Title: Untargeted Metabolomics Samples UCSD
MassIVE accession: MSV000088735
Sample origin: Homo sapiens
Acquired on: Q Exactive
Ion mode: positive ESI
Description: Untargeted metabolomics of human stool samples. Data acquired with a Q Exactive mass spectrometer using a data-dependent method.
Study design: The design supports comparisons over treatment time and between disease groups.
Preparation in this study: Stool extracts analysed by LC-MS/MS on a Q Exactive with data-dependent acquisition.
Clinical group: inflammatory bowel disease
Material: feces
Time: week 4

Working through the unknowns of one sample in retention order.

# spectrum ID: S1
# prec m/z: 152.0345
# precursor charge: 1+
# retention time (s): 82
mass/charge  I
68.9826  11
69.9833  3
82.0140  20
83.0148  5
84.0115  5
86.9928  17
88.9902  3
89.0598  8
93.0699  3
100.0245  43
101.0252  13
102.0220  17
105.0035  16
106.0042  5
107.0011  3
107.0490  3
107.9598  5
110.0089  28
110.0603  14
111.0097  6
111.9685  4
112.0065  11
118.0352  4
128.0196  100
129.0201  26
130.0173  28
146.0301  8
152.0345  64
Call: Ion formula probably C7H6NO3+. May be an in-source fragment. Much of the strong signal is not assigned to this ion.

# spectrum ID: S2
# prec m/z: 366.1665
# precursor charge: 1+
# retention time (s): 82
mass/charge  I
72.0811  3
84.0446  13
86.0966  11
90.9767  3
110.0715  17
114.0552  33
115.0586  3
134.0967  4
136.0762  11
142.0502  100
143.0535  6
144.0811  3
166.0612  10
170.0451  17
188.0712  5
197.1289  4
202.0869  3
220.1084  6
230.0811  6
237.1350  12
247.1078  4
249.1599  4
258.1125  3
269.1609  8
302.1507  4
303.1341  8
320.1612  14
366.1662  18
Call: Assigned ions: 142.0502 C6H8NO3+, 114.0552 C5H8NO2+. Ion formula probably C17H24N3O6+. Estimated probability 0.57.

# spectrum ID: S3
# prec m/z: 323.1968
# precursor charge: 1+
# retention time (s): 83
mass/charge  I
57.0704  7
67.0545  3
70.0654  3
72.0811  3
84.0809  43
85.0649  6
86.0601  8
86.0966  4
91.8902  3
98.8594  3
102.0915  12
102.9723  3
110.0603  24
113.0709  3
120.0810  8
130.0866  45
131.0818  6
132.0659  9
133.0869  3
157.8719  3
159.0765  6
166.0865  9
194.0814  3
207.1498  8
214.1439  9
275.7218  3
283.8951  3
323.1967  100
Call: Main product ions: 130.0866 C6H12NO2+, 84.0809 C5H10N+. Ion formula probably C17H27N2O4+. Estimated probability 0.73.
